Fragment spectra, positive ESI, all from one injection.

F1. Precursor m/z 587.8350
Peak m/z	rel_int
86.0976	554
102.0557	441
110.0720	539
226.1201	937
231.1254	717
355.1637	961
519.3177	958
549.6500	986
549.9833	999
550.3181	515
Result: Low-mass fragments fit 102.0557 C4H8NO2+, 86.0976 C5H12N+. Possible markers: 86.0976 (leucine or isoleucine immonium). Formula: undetermined. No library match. It comes off at 189 s.

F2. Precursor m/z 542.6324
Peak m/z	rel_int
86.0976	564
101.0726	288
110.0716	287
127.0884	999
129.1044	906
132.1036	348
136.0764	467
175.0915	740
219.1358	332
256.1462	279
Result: Low-mass fragments fit 136.0764 C8H10NO+. Possible markers: 136.0764 (tyrosine immonium). Formula: undetermined. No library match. It comes off at 196 s.

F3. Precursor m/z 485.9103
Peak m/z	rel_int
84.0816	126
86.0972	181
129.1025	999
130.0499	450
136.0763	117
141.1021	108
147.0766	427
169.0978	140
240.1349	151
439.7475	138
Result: Low-mass fragments fit 136.0763 C8H10NO+, 130.0499 C5H8NO3+, 86.0972 C5H12N+, 84.0816 C5H10N+. Possible markers: 86.0972 (leucine or isoleucine immonium). Formula: undetermined. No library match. It comes off at 185 s.

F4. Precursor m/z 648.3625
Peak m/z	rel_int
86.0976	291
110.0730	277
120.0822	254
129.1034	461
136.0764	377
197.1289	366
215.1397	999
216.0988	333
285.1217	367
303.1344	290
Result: Low-mass fragments fit 136.0764 C8H10NO+, 86.0976 C5H12N+. Possible markers: 136.0764 (tyrosine immonium), 86.0976 (leucine or isoleucine immonium). Formula: undetermined. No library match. It comes off at 195 s.

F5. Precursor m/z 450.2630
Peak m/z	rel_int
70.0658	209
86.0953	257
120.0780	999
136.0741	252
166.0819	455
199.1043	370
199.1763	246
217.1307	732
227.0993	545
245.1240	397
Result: Low-mass fragments fit 86.0953 C5H12N+, 70.0658 C4H8N+. Possible markers: 86.0953 (leucine or isoleucine immonium), 70.0658 (proline immonium). Formula: undetermined. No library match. It comes off at 249 s.

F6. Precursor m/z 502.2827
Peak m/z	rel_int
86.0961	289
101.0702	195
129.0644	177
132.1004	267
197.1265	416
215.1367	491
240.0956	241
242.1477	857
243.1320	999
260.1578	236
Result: Ion formula probably C22H40N5O8+. This scan alone may not settle the call. Confidence 0.61. It comes off at 170 s.
Peaks: 242.1477 = C11H20N3O3+; 197.1265 = C8H15N5O+•; 101.0702 = C4H9N2O+; 86.0961 = C5H12N+

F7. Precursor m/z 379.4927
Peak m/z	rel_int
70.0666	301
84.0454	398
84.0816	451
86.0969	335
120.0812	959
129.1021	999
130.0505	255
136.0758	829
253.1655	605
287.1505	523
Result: Low-mass fragments fit 86.0969 C5H12N+, 84.0816 C5H10N+, 84.0454 C4H6NO+. Possible markers: 86.0969 (leucine or isoleucine immonium), 84.0816 (lysine or pipecolate immonium), 84.0454 (glutamate or glutamine fragment). Formula: undetermined. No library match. It comes off at 185 s.

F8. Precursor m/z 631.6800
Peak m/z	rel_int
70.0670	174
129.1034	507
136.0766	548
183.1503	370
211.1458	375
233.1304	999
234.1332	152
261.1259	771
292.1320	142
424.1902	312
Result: Low-mass fragments fit 136.0766 C8H10NO+. Possible markers: 136.0766 (tyrosine immonium). Formula: undetermined. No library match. It comes off at 193 s.

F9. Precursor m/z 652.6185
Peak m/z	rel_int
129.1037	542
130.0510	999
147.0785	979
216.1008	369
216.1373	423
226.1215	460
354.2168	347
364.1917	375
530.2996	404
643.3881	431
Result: Formula: undetermined. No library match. It comes off at 199 s.

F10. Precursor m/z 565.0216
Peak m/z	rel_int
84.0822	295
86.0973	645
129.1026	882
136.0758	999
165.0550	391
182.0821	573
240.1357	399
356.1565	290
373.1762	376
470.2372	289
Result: Low-mass fragments fit 86.0973 C5H12N+. Possible markers: 86.0973 (leucine or isoleucine immonium). Formula: undetermined. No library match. It comes off at 188 s.

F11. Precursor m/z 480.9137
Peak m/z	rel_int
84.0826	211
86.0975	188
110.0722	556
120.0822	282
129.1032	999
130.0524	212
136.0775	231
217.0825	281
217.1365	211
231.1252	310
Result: Low-mass fragments fit 86.0975 C5H12N+. Possible markers: 86.0975 (leucine or isoleucine immonium). Formula: undetermined. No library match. It comes off at 194 s.

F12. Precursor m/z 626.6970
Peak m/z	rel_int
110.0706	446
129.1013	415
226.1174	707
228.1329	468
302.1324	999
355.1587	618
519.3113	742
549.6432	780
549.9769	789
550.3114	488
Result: Formula: undetermined. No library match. It comes off at 174 s.

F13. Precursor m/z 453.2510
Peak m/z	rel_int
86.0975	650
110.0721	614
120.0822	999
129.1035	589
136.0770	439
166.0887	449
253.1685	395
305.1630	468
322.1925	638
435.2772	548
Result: Ion formula probably C25H33N4O4+. This ion alone may not settle the call. Confidence 0.54. It comes off at 213 s.
Peaks: 305.1630 = C20H21N2O+ (loss of C5H12N2O3); 253.1685 = C17H21N2+; 110.0721 = C5H8N3+; 86.0975 = C5H12N+

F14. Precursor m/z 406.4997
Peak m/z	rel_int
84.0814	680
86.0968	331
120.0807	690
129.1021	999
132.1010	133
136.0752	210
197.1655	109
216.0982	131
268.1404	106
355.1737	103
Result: Low-mass fragments fit 86.0968 C5H12N+, 84.0814 C5H10N+. Possible markers: 86.0968 (leucine or isoleucine immonium), 84.0814 (lysine or pipecolate immonium). Formula: undetermined. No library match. It comes off at 181 s.

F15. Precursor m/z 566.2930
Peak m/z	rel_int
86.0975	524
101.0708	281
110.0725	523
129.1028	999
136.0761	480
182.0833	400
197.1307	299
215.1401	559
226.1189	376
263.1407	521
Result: Low-mass fragments fit 136.0761 C8H10NO+, 101.0708 C4H9N2O+, 86.0975 C5H12N+. Possible markers: 136.0761 (tyrosine immonium), 86.0975 (leucine or isoleucine immonium). Formula: undetermined. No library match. It comes off at 190 s.

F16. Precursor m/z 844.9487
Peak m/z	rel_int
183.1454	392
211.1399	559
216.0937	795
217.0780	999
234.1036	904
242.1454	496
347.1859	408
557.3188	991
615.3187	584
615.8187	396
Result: Formula: undetermined. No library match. It comes off at 255 s.

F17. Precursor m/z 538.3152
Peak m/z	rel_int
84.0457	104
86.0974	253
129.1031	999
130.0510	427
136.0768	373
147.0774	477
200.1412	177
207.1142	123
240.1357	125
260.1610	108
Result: Low-mass fragments fit 86.0974 C5H12N+. Possible markers: 86.0974 (leucine or isoleucine immonium). Formula: undetermined. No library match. It comes off at 193 s.

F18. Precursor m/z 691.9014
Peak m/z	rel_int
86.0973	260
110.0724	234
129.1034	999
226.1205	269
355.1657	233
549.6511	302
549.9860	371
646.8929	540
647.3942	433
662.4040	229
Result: Low-mass fragments fit 86.0973 C5H12N+. Possible markers: 86.0973 (leucine or isoleucine immonium). Formula: undetermined. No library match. It comes off at 221 s.

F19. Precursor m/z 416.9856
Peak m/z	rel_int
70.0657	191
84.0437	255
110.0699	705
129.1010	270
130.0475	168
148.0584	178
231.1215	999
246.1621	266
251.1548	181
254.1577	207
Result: Low-mass fragments fit 70.0657 C4H8N+. Possible markers: 70.0657 (proline immonium). Formula: undetermined. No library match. It comes off at 167 s.

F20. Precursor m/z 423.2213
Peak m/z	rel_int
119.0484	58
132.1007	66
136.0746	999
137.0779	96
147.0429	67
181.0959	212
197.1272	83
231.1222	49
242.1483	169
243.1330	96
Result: Tentatively Tyr-Gln-Leu, CC(C)CC(NC(=O)C(CCC(N)=O)NC(=O)C(N)Cc1ccc(O)cc1)C(=O)O or a related isomer (C20H30N4O6, [M+H]+). Class: Carboxylic acids and derivatives. Confidence 0.52. It comes off at 173 s.
Peaks: 243.1330 = C11H19N2O4+ (loss of C9H12N2O2); 242.1483 = C11H20N3O3+ (loss of C9H11NO3); 197.1272 = C10H17N2O2+; 181.0959 = C9H13N2O2+; 147.0429 = C9H7O2+; 136.0746 = C8H10NO+; 119.0484 = C8H7O+
Ranked candidates for C20H30N4O6 [M+H]+: Tyr-Gln-Leu, CC(C)CC(NC(=O)C(CCC(N)=O)NC(=O)C(N)Cc1ccc(O)cc1)C(=O)O, p=0.34; Tyr-Gln-Ile, CCC(C)C(NC(=O)C(CCC(N)=O)NC(=O)C(N)Cc1ccc(O)cc1)C(=O)O, p=0.11; none of these, p=0.55

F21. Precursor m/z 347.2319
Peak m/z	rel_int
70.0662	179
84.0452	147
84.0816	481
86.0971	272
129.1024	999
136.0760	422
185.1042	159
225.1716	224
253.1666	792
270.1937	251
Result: Low-mass fragments fit 86.0971 C5H12N+, 84.0816 C5H10N+, 84.0452 C4H6NO+, 70.0662 C4H8N+. Possible markers: 86.0971 (leucine or isoleucine immonium), 84.0816 (lysine or pipecolate immonium), 70.0662 (proline immonium). Formula candidates: C20H31N2O3+ 0.47. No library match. It comes off at 186 s.

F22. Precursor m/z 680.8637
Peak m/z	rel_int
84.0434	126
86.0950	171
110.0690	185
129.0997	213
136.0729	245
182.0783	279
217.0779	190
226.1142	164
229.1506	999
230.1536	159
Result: Formula: undetermined. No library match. It comes off at 252 s.

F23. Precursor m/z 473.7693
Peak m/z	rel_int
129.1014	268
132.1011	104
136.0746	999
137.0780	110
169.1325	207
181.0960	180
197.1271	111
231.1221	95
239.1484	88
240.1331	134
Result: Formula: undetermined. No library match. It comes off at 175 s.

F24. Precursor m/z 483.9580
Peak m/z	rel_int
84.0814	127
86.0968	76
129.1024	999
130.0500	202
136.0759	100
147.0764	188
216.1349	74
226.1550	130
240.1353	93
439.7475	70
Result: Low-mass fragments fit 130.0500 C5H8NO3+, 86.0968 C5H12N+, 84.0814 C5H10N+. Formula: undetermined. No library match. It comes off at 185 s.

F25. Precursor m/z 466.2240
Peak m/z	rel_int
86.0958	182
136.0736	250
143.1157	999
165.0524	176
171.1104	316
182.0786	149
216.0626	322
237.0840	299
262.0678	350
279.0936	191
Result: Low-mass fragments fit 86.0958 C5H12N+. Possible markers: 86.0958 (leucine or isoleucine immonium). Formula: undetermined. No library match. It comes off at 161 s.

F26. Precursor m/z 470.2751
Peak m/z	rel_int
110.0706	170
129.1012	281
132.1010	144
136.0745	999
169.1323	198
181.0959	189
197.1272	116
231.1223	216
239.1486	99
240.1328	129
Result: Formula: undetermined. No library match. It comes off at 173 s.

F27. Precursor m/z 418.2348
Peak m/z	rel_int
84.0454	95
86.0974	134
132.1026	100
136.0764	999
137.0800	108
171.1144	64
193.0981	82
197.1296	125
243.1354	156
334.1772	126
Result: Low-mass fragments fit 136.0764 C8H10NO+, 132.1026 C6H14NO2+, 86.0974 C5H12N+, 84.0454 C4H6NO+. Possible markers: 136.0764 (tyrosine immonium). Formula candidates: C22H32N3O5+ 0.10. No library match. It comes off at 223 s.

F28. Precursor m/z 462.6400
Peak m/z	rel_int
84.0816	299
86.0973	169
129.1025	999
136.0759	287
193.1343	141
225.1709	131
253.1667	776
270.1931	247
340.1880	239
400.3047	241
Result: Low-mass fragments fit 86.0973 C5H12N+, 84.0816 C5H10N+. Possible markers: 86.0973 (leucine or isoleucine immonium), 84.0816 (lysine or pipecolate immonium). Formula: undetermined. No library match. It comes off at 184 s.

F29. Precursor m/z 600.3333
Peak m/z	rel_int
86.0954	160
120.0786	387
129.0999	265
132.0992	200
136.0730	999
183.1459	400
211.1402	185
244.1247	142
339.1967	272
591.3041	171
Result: Low-mass fragments fit 86.0954 C5H12N+. Possible markers: 86.0954 (leucine or isoleucine immonium). Formula: undetermined. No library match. It comes off at 249 s.

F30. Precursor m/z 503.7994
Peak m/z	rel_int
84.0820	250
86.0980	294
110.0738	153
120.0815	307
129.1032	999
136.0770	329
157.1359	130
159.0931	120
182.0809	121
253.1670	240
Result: Formula: undetermined. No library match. It comes off at 197 s.

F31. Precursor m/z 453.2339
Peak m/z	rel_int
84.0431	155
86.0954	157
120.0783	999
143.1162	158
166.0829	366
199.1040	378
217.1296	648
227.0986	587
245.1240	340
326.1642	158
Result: Low-mass fragments fit 86.0954 C5H12N+. Possible markers: 86.0954 (leucine or isoleucine immonium). Formula: undetermined. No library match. It comes off at 249 s.

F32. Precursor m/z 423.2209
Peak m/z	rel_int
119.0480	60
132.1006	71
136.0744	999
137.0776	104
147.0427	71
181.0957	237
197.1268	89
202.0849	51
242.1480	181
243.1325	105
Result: Tentatively Tyr-Gln-Leu, CC(C)CC(NC(=O)C(CCC(N)=O)NC(=O)C(N)Cc1ccc(O)cc1)C(=O)O or a related isomer (C20H30N4O6, [M+H]+). Class: Carboxylic acids and derivatives. This scan alone may not settle the call. Confidence 0.51. It comes off at 171 s.
Peaks: 243.1325 = C11H19N2O4+ (loss of C9H12N2O2); 242.1480 = C11H20N3O3+ (loss of C9H11NO3); 202.0849 = C12H12NO2+; 197.1268 = C10H17N2O2+; 181.0957 = C9H13N2O2+; 119.0480 = C8H7O+
Ranked candidates for C20H30N4O6 [M+H]+: Tyr-Gln-Leu, CC(C)CC(NC(=O)C(CCC(N)=O)NC(=O)C(N)Cc1ccc(O)cc1)C(=O)O, p=0.28; Tyr-Gln-Ile, CCC(C)C(NC(=O)C(CCC(N)=O)NC(=O)C(N)Cc1ccc(O)cc1)C(=O)O, p=0.09; none of these, p=0.63

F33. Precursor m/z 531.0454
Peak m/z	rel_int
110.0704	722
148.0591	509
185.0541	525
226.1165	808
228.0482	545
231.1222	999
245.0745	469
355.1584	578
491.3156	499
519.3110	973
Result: Formula: undetermined. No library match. It comes off at 172 s.

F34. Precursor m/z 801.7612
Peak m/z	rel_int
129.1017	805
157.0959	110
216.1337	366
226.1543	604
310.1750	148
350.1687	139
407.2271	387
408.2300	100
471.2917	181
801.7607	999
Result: Formula: undetermined. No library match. It comes off at 179 s.

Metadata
Species: Mus musculus
Mass spectrometer: impact
Preparation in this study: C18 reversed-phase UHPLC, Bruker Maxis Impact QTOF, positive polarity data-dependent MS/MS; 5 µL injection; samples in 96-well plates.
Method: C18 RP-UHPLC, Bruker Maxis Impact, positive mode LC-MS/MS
Keywords: GNPS, Metabolomics, mus musculus
